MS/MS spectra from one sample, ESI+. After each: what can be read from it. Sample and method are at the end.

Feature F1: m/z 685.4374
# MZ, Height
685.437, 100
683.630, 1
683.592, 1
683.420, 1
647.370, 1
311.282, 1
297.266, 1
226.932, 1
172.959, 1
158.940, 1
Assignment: Ion formula C42H63NaO4P+; adduct and structure open. This ion alone may not settle the call. Observed at 7.9 min.

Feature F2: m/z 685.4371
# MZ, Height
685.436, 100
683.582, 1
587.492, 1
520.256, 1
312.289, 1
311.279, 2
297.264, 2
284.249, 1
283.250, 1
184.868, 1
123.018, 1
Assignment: Ion formula C42H63NaO4P+; adduct and structure open. This ion alone may not settle the call. Observed at 7.0 min.

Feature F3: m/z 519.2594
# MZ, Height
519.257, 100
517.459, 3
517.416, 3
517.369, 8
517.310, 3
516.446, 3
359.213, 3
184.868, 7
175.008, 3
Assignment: Best ion formula, uncertain: C27H34F3N4O3+. A better scan would help confirm this. Observed at 7.4 min.

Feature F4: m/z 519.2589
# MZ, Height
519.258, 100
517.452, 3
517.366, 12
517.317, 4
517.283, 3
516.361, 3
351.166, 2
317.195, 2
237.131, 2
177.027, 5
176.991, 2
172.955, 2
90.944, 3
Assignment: Best ion formula, uncertain: C27H34F3N4O3+. Observed at 8.2 min.

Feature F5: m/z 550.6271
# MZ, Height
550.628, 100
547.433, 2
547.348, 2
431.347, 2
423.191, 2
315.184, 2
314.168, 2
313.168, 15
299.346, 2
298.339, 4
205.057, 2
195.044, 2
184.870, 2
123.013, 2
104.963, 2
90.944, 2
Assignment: Likely inorganic or metal-containing ion. A better scan would help confirm this. Estimated probability 0.78. Observed at 7.4 min.

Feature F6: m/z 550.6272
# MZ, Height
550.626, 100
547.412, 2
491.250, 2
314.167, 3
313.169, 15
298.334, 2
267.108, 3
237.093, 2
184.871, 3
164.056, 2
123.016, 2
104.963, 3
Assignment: Likely inorganic or metal-containing ion. A better scan would help confirm this. Estimated probability 0.78. Observed at 7.4 min.

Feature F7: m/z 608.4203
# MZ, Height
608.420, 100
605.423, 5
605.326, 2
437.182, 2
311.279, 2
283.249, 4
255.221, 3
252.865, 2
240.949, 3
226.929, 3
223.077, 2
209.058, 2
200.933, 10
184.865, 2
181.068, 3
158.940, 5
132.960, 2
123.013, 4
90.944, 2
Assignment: Best ion formula, uncertain: C31H64NO6P2+. A better scan would help confirm this. Observed at 7.9 min.

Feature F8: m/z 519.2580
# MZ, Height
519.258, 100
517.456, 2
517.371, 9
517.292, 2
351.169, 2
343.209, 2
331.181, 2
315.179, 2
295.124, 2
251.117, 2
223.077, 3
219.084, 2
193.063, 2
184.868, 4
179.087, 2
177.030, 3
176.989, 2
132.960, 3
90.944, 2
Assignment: Best ion formula, uncertain: C27H34F3N4O3+. A better scan would help confirm this. Observed at 8.1 min.

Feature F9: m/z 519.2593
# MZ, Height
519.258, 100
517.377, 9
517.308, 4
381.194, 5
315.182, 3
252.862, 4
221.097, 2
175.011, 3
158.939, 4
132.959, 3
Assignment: Best ion formula, uncertain: C27H34F3N4O3+. A better scan would help confirm this. Observed at 8.2 min.

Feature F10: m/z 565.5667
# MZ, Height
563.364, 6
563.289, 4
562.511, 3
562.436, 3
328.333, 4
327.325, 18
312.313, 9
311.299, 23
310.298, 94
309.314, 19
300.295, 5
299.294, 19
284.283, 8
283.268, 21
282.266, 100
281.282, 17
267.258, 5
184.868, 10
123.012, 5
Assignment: Ranked ion formulas (unconfirmed): C36H73N2O2+ (score 0.18, explains 50%). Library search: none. Observed at 7.1 min.

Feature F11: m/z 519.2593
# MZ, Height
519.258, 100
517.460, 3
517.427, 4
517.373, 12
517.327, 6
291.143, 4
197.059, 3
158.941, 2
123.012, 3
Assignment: Best ion formula, uncertain: C27H34F3N4O3+. A better scan would help confirm this. Observed at 7.5 min.

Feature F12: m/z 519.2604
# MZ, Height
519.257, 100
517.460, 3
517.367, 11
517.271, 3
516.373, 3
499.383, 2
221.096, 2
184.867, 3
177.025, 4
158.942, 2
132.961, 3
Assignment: Best ion formula, uncertain: C27H34F3N4O3+. A better scan would help confirm this. Observed at 7.5 min.

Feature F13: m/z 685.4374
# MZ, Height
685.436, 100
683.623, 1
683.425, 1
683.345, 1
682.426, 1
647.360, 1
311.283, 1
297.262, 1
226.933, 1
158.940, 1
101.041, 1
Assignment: Ion formula C42H63NaO4P+; adduct and structure open. This ion alone may not settle the call. Observed at 7.9 min.

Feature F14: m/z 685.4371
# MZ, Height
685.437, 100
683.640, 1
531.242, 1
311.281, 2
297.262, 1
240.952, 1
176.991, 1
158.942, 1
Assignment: Ion formula C42H63NaO4P+; adduct and structure open. This ion alone may not settle the call. Observed at 8.0 min.

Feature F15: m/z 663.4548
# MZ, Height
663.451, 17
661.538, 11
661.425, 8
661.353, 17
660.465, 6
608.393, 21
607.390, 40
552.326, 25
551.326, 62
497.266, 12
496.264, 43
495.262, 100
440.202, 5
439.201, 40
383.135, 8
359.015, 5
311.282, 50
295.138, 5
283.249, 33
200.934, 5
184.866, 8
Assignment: Ion formula C42H64O4P+; adduct and structure open. A better scan would help confirm this. Observed at 7.1 min.

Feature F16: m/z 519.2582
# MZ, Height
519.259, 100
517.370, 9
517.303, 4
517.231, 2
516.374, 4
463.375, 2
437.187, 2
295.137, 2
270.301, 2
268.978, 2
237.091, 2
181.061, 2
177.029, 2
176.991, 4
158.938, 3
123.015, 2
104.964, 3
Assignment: Best ion formula, uncertain: C27H34F3N4O3+. A better scan would help confirm this. Observed at 8.1 min.

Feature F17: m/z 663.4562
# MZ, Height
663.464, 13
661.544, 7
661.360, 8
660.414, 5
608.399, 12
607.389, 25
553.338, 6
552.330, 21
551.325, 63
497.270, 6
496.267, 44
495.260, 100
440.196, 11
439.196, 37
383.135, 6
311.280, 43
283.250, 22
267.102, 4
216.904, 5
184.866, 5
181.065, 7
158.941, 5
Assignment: Ion formula C42H64O4P+; adduct and structure open. A better scan would help confirm this. Much of the strong signal is not assigned to this ion. Observed at 7.0 min.

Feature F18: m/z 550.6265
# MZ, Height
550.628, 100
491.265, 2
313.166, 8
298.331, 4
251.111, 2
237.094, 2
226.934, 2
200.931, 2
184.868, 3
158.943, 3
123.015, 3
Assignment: Likely inorganic or metal-containing ion. A better scan would help confirm this. Estimated probability 0.78. Observed at 7.4 min.

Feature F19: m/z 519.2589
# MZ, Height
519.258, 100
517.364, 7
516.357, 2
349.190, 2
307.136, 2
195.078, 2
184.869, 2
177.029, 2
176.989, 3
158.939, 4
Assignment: Best ion formula, uncertain: C27H34F3N4O3+. A better scan would help confirm this. Observed at 8.0 min.

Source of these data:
Species: Staphylococcus sp.
Acquired on: impact HD
Study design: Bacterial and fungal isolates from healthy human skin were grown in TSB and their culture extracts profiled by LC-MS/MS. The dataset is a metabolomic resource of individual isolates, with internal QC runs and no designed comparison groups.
Extract: SPE HLB, 100% MeOH elution
Medium: TSB
Setting: human skin isolate
Material: culture extract of skin isolate
Dataset: Human Skin Microbiome Isolates
Tags: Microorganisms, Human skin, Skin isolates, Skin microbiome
